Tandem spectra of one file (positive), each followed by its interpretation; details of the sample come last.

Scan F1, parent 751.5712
pic 751.5686 / 100 "C41H81N2NaO6P+ precursor"
pic 749.1449 / 1
pic 692.4946 / 28 "C38H72NNaO6P+ (loss of C3H9N)"
pic 568.5038 / 19
Interpretation: Likely the lipid SM 36:2;O2 (C41H81N2O6P, [M+Na]+). A better scan would help confirm this. Retention 363 s.

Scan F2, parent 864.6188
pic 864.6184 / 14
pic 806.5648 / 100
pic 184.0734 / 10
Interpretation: Tentative composition C46H90NO11S+. Retention 369 s.

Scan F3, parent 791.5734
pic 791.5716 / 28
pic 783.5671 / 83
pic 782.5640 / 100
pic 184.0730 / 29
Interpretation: Tentative composition C46H81NO7P+. The selected precursor is its M+1 isotope peak. Retention 374 s.

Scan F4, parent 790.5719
pic 790.5701 / 100 "C46H81NO7P+ precursor"
pic 788.0438 / 1
pic 649.5172 / 18
pic 550.3263 / 1 "C30H49NO6P+"
pic 184.0737 / 19 "C5H15NO4P+"
Interpretation: Likely the lipid PC O-38:7 (C46H80NO7P, [M+H]+). Retention 386 s.

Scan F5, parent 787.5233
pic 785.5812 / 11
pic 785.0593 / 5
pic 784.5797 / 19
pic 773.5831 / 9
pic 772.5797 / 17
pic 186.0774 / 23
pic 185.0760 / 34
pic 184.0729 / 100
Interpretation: Ion formula C40H78NNaO10P+; adduct and structure open. The selected precursor is its M+1 isotope peak. Retention 389 s.

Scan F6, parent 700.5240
pic 700.5253 / 100 "C39H75NO7P+ precursor"
pic 559.5049 / 21
pic 460.2822 / 5 "C23H43NO6P+"
pic 364.2607 / 33 "C18H39NO4P+"
pic 337.2731 / 80 "C21H37O3+"
pic 279.2673 / 3
pic 266.2846 / 3
Interpretation: A weak lead: PE O-34:3, C39H74NO7P, [M+H]+. Retention 405 s.

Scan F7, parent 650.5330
pic 650.5338 / 53 "C39H72NO6+ precursor"
pic 633.5071 / 10 "C39H69O6+ (loss of NH3)"
pic 615.5399 / 10
pic 615.4958 / 100 "C39H67O5+ (loss of H2O + NH3)"
pic 339.2909 / 39 "C21H39O3+"
pic 235.2083 / 4
pic 217.1989 / 11
Interpretation: Tentative composition C39H72NO6+. Another ion of the same compound would help confirm this. Retention 421 s.

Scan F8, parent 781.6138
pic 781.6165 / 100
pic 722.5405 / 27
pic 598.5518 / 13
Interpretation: Ion formula C43H87N2NaO6P+; adduct and structure open. Retention 428 s.

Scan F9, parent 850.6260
pic 850.6365 / 100 "C49H89NO8P+ precursor"
pic 815.2175 / 1
pic 794.6111 / 1
pic 792.6271 / 14 "C47H87NO6P+ (loss of C2H2O2)"
pic 791.6411 / 1
pic 791.6159 / 3
pic 791.5325 / 1
pic 790.5104 / 1
pic 667.4825 / 1
pic 667.4611 / 1
pic 546.3652 / 1
pic 429.0946 / 1
pic 371.0977 / 1
pic 185.0761 / 2
pic 184.0729 / 11 "C5H15NO4P+"
Interpretation: Tentative composition C49H89NO8P+. Retention 432 s.

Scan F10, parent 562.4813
pic 562.4779 / 32 "C35H64NO4+ precursor"
pic 545.4525 / 3
pic 527.4445 / 67 "C35H59O3+ (loss of H2O + NH3)"
pic 517.4606 / 100 "C34H61O3+ (loss of CH3NO)"
pic 471.3811 / 5
pic 201.0897 / 12
pic 195.1224 / 9
pic 159.0806 / 9 "C11H11O+"
Interpretation: Tentative composition C35H64NO4+. Retention 433 s.
Candidates for C35H60O4 [M+NH4]+, with the chance of each: 18% CC(C)CCCC1(C)C(CCC(C)C)CC2(CCC(C)C)C(=O)C1(C(=O)C(C)C)C(=O)C(CCC(C)C)=C2O; 82% other

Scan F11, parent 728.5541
pic 728.5562 / 100 "C41H79NO7P+ precursor"
pic 710.5449 / 2
pic 587.5378 / 19 "C39H71O3+"
pic 460.2822 / 4 "C23H43NO6P+"
pic 392.2925 / 34
pic 339.2894 / 3 "C21H39O3+"
pic 337.2741 / 64 "C21H37O3+"
pic 307.2997 / 3 "C21H39O+"
pic 294.3156 / 2
Interpretation: A weak lead: PE O-36:3, C41H78NO7P, [M+H]+. Retention 441 s.

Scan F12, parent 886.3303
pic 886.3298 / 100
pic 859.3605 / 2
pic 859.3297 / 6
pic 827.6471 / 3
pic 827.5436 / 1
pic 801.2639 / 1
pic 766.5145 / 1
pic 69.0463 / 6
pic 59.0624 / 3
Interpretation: Neutral losses: HCN to 859.3297. Low-mass fragments fit 69.0463 C3H5N2+. No confident formula. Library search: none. Retention 445 s.

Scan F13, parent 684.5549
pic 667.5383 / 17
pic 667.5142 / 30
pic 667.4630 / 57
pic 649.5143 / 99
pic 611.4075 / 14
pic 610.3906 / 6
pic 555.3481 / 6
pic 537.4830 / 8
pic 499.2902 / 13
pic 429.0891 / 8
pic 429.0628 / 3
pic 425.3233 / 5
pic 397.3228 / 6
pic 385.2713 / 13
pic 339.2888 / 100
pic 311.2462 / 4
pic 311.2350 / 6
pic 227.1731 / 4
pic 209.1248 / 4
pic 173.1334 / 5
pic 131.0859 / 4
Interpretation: Ion formula C43H74NO5+; adduct and structure open. A better scan would help confirm this. Retention 459 s.

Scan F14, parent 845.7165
pic 845.7155 / 13 "C48H97N2O9+ precursor"
pic 787.6631 / 100 "C46H91O9+ (loss of C2H6N2)"
pic 184.0735 / 19
Interpretation: Likely the lipid HexCer 42:1;O3 (C48H93NO9, [M+NH4]+). A better scan would help confirm this. Retention 462 s.

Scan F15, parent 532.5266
pic 532.5299 / 100 "C32H70NO4+ precursor"
pic 515.5071 / 3
pic 515.3543 / 6
pic 452.3925 / 2
pic 347.3244 / 3
pic 333.3081 / 4
pic 151.0967 / 67 "C6H15O4+"
pic 133.0876 / 8
pic 89.0610 / 13
Interpretation: C32H70NO4+; most likely C32H66O4 as [M+NH4]+. No structure assigned. Retention 469 s.
Candidates for C32H66O4 [M+NH4]+, with the chance of each: 37% 2-[2-(2-hexacosoxyethoxy)ethoxy]ethanol, CCCCCCCCCCCCCCCCCCCCCCCCCCOCCOCCOCCO; 12% 1-[2-[2-(2-tridecoxyethoxy)ethoxy]ethoxy]tridecane, CCCCCCCCCCCCCOCCOCCOCCOCCCCCCCCCCCCC; 51% other

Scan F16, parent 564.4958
pic 564.4949 / 100 "C35H66NO4+ precursor"
pic 547.5015 / 4
pic 547.4687 / 64 "C35H63O4+ (loss of NH3)"
pic 546.8808 / 4
pic 529.4611 / 31 "C35H61O3+ (loss of H2O + NH3)"
pic 519.4745 / 95 "C34H63O3+ (loss of CH3NO)"
pic 463.4173 / 14 "C30H55O3+"
pic 277.1777 / 11
pic 249.1821 / 7
pic 231.1674 / 3
pic 221.1335 / 3
pic 221.1094 / 5
pic 165.1256 / 5
Interpretation: Tentative composition C35H66NO4+. Retention 471 s.

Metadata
Run type: pooled QC
Method: positive ion mode
Project: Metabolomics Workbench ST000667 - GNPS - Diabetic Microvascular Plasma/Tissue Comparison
